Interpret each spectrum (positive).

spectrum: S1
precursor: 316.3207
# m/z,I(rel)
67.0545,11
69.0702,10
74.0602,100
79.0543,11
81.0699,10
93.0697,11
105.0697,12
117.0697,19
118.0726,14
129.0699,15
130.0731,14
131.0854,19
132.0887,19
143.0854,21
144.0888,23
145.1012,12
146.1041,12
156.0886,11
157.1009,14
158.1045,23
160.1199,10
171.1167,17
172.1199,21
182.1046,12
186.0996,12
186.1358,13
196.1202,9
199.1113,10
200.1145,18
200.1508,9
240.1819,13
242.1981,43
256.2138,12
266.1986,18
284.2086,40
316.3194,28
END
The ion is C19H42NO2+. This scan alone may not settle the call. RT 412 s.

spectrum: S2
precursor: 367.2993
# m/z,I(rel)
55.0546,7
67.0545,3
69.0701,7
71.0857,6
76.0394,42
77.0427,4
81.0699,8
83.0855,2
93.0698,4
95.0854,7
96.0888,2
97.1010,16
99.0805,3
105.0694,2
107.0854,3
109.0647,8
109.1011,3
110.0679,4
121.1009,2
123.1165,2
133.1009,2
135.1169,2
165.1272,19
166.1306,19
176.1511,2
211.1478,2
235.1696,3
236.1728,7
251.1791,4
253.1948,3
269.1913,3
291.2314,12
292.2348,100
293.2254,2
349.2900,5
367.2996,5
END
Best ion formula, uncertain: C26H39O+. This scan alone may not settle the call. Some main peaks are unassigned, so the spectrum may be mixed. RT 416 s.

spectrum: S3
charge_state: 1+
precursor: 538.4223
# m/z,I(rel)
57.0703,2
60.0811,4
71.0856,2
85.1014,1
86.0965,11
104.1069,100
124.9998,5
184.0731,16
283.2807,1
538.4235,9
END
Likely formula C28H60NO6P ([M+H]+, ion C28H61NO6P+). (p = 0.88). RT 442 s.
Peak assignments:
60.0811 = C3H10N+
86.0965 = C5H12N+
104.1069 = C5H14NO+
124.9998 = C2H6O4P+
184.0731 = C5H15NO4P+
538.4235 = C28H61NO6P+ (precursor)

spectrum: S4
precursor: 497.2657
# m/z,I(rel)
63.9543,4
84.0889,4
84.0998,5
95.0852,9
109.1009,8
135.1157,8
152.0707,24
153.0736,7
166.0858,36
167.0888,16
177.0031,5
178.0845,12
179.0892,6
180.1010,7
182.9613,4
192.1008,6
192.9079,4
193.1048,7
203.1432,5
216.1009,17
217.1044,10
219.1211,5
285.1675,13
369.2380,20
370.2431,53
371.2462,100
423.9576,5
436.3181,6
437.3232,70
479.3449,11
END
Low-mass fragments fit 152.0707 C8H10NO2+, 109.1009 C8H13+, 95.0852 C7H11+. RT 471 s.

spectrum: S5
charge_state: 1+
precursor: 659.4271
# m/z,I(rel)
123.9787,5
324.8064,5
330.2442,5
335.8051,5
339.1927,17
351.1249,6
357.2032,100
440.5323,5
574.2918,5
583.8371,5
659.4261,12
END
Best ion formula, uncertain: C40H60NaO6+. (p = 0.71). RT 501 s.
Peak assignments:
339.1927 = C20H28NaO3+
357.2032 = C20H30NaO4+
659.4261 = C40H60NaO6+ (precursor)
Candidates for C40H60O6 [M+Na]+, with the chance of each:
Mactraxanthin, CC(C=CC=C(C)C=CC1(O)C(C)(C)CC(O)CC1(C)O)=CC=CC=C(C)C=CC=C(C)C=CC1(O)C(C)(C)CC(O)CC1(C)O: 12%
not listed: 88%

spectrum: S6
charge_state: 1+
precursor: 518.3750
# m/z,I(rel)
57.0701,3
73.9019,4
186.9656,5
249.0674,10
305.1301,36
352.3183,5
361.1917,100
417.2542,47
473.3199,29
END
Ranked ion formulas (unconfirmed): C31H53NO3P+ 0.21. RT 544 s.

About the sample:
Source given for the study: environmental samples
Acquired on: Q Exactive
Preparation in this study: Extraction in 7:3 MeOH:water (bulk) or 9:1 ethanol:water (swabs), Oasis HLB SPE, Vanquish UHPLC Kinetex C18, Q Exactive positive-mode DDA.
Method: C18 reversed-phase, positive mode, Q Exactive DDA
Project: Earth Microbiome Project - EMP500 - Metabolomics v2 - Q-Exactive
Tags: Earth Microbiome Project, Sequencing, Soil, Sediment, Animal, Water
